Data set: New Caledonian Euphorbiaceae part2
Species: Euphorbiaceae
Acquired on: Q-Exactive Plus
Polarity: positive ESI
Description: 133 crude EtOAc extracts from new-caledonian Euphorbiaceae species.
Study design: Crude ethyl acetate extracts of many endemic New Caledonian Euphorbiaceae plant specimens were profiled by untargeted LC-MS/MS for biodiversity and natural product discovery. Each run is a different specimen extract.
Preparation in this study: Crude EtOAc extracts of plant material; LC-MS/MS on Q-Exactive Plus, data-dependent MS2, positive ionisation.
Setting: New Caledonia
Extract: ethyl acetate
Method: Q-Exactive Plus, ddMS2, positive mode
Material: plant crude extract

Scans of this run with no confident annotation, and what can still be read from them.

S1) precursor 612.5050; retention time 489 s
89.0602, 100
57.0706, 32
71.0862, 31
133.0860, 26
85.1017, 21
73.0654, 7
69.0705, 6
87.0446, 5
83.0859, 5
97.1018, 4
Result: Low-mass fragments fit 133.0860 C6H13O3+, 89.0602 C4H9O2+, 87.0446 C4H7O2+, 85.1017 C6H13+, 83.0859 C6H11+, 73.0654 C4H9O+, 71.0862 C5H11+, 69.0705 C5H9+.

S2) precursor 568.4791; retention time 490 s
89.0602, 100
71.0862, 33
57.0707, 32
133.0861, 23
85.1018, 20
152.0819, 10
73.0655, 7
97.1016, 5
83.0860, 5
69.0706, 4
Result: Low-mass fragments fit 152.0819 C7H10N3O+, 133.0861 C6H13O3+, 97.1016 C7H13+, 89.0602 C4H9O2+, 85.1018 C6H13+, 73.0655 C4H9O+, 71.0862 C5H11+.

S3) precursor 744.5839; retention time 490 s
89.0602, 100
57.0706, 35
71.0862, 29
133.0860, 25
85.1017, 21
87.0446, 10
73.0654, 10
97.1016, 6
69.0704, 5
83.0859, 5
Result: Low-mass fragments fit 133.0860 C6H13O3+, 97.1016 C7H13+, 89.0602 C4H9O2+, 87.0446 C4H7O2+, 85.1017 C6H13+, 73.0654 C4H9O+, 71.0862 C5H11+, 69.0704 C5H9+.

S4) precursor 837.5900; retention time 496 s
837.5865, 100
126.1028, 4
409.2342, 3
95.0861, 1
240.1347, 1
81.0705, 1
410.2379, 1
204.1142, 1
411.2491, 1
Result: Low-mass fragments fit 126.1028 C6H12N3+, 95.0861 C7H11+, 81.0705 C6H9+.

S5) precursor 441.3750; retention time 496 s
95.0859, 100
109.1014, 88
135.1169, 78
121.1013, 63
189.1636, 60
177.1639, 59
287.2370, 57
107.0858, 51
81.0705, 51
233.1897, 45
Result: Low-mass fragments fit 135.1169 C10H15+, 121.1013 C9H13+, 109.1014 C8H13+, 107.0858 C8H11+, 95.0859 C7H11+, 81.0705 C6H9+.

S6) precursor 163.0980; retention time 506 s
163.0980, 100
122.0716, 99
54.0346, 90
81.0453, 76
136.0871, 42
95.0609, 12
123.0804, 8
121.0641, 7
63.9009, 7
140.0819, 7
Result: Low-mass fragments fit 136.0871 C7H10N3+, 123.0804 C8H11O+, 122.0716 C6H8N3+, 95.0609 C5H7N2+, 81.0453 C4H5N2+.

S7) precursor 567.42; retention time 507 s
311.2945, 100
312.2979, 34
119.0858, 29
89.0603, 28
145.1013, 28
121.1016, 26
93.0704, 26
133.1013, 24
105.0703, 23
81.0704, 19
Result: Low-mass fragments fit 145.1013 C11H13+, 133.1013 C10H13+, 121.1016 C9H13+, 119.0858 C9H11+, 105.0703 C8H9+, 93.0704 C7H9+, 89.0603 C4H9O2+, 81.0704 C6H9+.

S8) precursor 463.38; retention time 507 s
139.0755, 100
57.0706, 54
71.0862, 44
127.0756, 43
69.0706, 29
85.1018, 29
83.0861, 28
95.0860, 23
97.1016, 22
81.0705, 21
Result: Low-mass fragments fit 127.0756 C7H11O2+, 97.1016 C7H13+, 95.0860 C7H11+, 85.1018 C6H13+, 83.0861 C6H11+, 81.0705 C6H9+, 71.0862 C5H11+, 69.0706 C5H9+.

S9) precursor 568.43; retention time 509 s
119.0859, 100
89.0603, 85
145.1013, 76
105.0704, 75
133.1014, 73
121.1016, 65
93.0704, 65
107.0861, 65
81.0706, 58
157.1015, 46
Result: Low-mass fragments fit 157.1015 C12H13+, 145.1013 C11H13+, 133.1014 C10H13+, 121.1016 C9H13+, 119.0859 C9H11+, 107.0861 C8H11+, 105.0704 C8H9+, 93.0704 C7H9+, 89.0603 C4H9O2+, 81.0706 C6H9+.

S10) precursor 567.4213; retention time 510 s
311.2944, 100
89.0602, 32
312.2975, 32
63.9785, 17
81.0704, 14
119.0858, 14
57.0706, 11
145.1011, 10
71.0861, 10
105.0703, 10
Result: Low-mass fragments fit 145.1011 C11H13+, 119.0858 C9H11+, 105.0703 C8H9+, 89.0602 C4H9O2+, 81.0704 C6H9+, 71.0861 C5H11+.

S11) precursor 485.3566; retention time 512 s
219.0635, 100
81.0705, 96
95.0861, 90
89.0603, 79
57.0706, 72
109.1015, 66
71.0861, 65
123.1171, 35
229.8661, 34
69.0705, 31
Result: Low-mass fragments fit 123.1171 C9H15+, 109.1015 C8H13+, 95.0861 C7H11+, 89.0603 C4H9O2+, 81.0705 C6H9+, 71.0861 C5H11+, 69.0705 C5H9+.

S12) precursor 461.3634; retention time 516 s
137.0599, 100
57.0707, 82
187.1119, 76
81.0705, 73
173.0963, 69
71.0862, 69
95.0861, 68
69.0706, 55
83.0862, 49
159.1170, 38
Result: Low-mass fragments fit 159.1170 C12H15+, 95.0861 C7H11+, 83.0862 C6H11+, 81.0705 C6H9+, 71.0862 C5H11+.

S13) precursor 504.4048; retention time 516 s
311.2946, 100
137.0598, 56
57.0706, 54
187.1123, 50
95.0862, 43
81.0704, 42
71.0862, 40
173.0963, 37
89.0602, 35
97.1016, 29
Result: Low-mass fragments fit 97.1016 C7H13+, 95.0862 C7H11+, 89.0602 C4H9O2+, 81.0704 C6H9+, 71.0862 C5H11+.

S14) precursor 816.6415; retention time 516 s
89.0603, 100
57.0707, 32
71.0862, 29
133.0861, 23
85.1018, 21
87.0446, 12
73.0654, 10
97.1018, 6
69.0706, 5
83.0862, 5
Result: Low-mass fragments fit 133.0861 C6H13O3+, 97.1018 C7H13+, 89.0603 C4H9O2+, 87.0446 C4H7O2+, 85.1018 C6H13+, 73.0654 C4H9O+, 71.0862 C5H11+, 69.0706 C5H9+.

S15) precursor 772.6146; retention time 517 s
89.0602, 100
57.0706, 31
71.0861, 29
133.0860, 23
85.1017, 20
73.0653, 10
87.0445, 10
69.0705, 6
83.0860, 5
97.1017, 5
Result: Low-mass fragments fit 133.0860 C6H13O3+, 97.1017 C7H13+, 89.0602 C4H9O2+, 87.0445 C4H7O2+, 85.1017 C6H13+, 83.0860 C6H11+, 73.0653 C4H9O+, 71.0861 C5H11+, 69.0705 C5H9+.

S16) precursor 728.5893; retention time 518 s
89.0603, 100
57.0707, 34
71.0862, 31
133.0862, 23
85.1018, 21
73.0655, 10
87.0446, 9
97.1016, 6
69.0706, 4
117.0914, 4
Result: Low-mass fragments fit 133.0862 C6H13O3+, 97.1016 C7H13+, 89.0603 C4H9O2+, 87.0446 C4H7O2+, 85.1018 C6H13+, 73.0655 C4H9O+, 71.0862 C5H11+.

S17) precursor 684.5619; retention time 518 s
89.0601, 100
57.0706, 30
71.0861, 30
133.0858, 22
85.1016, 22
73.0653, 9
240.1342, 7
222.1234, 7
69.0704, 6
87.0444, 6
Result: Low-mass fragments fit 133.0858 C6H13O3+, 89.0601 C4H9O2+, 87.0444 C4H7O2+, 85.1016 C6H13+, 73.0653 C4H9O+, 71.0861 C5H11+, 69.0704 C5H9+, 57.0706 C4H9+.

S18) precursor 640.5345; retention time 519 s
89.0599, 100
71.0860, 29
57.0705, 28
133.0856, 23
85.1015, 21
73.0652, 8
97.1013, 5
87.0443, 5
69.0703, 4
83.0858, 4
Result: Low-mass fragments fit 97.1013 C7H13+, 89.0599 C4H9O2+, 85.1015 C6H13+, 73.0652 C4H9O+, 71.0860 C5H11+, 57.0705 C4H9+.

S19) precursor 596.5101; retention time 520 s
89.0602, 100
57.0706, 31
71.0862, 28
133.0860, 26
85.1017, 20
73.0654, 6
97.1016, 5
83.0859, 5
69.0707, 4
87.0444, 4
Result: Low-mass fragments fit 133.0860 C6H13O3+, 97.1016 C7H13+, 89.0602 C4H9O2+, 85.1017 C6H13+, 73.0654 C4H9O+, 71.0862 C5H11+.

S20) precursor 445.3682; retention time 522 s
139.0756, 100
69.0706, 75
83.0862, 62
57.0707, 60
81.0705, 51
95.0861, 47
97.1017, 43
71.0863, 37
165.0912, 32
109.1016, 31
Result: Low-mass fragments fit 109.1016 C8H13+, 97.1017 C7H13+, 95.0861 C7H11+, 83.0862 C6H11+, 81.0705 C6H9+.

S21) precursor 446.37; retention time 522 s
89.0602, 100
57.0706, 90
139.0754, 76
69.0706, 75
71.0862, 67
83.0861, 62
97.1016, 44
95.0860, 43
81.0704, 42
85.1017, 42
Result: Best ion formula, uncertain: C29H49O3+. The selected precursor is its M+1 isotope peak.

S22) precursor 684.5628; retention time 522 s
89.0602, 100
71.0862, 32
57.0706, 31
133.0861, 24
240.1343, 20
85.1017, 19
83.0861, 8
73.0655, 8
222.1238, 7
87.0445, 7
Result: Low-mass fragments fit 133.0861 C6H13O3+, 89.0602 C4H9O2+, 87.0445 C4H7O2+, 85.1017 C6H13+, 83.0861 C6H11+, 73.0655 C4H9O+, 71.0862 C5H11+.

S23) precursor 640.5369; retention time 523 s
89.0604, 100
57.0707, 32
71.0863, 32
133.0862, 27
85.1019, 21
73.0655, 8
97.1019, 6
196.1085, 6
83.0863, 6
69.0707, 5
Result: Low-mass fragments fit 133.0862 C6H13O3+, 97.1019 C7H13+, 89.0604 C4H9O2+, 85.1019 C6H13+, 73.0655 C4H9O+.

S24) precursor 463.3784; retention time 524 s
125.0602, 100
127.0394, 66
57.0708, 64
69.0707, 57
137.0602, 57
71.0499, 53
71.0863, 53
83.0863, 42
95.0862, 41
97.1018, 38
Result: Low-mass fragments fit 137.0602 C8H9O2+, 127.0394 C6H7O3+, 125.0602 C7H9O2+, 97.1018 C7H13+, 95.0862 C7H11+, 83.0863 C6H11+.

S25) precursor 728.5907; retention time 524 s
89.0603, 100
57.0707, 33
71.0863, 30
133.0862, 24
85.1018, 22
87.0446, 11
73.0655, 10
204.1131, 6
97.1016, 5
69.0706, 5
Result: Low-mass fragments fit 133.0862 C6H13O3+, 97.1016 C7H13+, 89.0603 C4H9O2+, 87.0446 C4H7O2+, 85.1018 C6H13+.

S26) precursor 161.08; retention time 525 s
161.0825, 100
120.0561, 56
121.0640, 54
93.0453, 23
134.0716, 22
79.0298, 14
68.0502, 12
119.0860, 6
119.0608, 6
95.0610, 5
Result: Low-mass fragments fit 95.0610 C5H7N2+, 93.0453 C5H5N2+, 79.0298 C4H3N2+.

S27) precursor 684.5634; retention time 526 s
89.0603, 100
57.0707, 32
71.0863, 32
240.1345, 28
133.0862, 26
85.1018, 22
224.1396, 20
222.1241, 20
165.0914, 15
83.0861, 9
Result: Low-mass fragments fit 165.0914 C10H13O2+, 133.0862 C6H13O3+, 89.0603 C4H9O2+, 85.1018 C6H13+, 83.0861 C6H11+.

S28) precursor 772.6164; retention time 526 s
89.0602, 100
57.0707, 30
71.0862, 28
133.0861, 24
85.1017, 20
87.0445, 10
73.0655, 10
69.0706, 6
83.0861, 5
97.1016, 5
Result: Low-mass fragments fit 133.0861 C6H13O3+, 89.0602 C4H9O2+, 87.0445 C4H7O2+, 85.1017 C6H13+, 83.0861 C6H11+, 73.0655 C4H9O+, 71.0862 C5H11+, 69.0706 C5H9+.

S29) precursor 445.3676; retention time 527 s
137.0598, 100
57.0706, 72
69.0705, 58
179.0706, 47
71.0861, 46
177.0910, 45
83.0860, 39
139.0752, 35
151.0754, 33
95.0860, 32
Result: Low-mass fragments fit 95.0860 C7H11+, 83.0860 C6H11+, 71.0861 C5H11+, 69.0705 C5H9+.

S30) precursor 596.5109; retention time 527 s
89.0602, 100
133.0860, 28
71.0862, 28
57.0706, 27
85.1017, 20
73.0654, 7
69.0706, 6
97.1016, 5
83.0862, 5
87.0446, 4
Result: Low-mass fragments fit 133.0860 C6H13O3+, 97.1016 C7H13+, 89.0602 C4H9O2+, 85.1017 C6H13+, 83.0862 C6H11+, 73.0654 C4H9O+, 71.0862 C5H11+.

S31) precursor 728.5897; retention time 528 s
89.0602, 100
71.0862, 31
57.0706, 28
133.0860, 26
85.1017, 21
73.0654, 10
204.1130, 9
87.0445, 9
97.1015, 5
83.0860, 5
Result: Low-mass fragments fit 133.0860 C6H13O3+, 97.1015 C7H13+, 89.0602 C4H9O2+, 87.0445 C4H7O2+, 85.1017 C6H13+, 83.0860 C6H11+, 73.0654 C4H9O+, 71.0862 C5H11+.

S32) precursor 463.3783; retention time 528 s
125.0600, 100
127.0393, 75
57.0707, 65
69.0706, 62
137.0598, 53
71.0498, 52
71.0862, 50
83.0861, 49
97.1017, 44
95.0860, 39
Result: Low-mass fragments fit 127.0393 C6H7O3+, 125.0600 C7H9O2+, 97.1017 C7H13+, 95.0860 C7H11+, 83.0861 C6H11+, 71.0862 C5H11+, 71.0498 C4H7O+, 69.0706 C5H9+.

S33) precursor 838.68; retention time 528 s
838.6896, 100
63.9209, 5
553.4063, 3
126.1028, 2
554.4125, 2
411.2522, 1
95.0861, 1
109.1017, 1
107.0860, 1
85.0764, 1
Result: Low-mass fragments fit 126.1028 C6H12N3+, 109.1017 C8H13+, 107.0860 C8H11+, 95.0861 C7H11+, 85.0764 C4H9N2+.

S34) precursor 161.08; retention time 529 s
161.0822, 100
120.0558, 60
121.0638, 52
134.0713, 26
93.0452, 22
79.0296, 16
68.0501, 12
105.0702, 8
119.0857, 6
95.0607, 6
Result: Low-mass fragments fit 95.0607 C5H7N2+, 93.0452 C5H5N2+, 79.0296 C4H3N2+, 68.0501 C4H6N+.
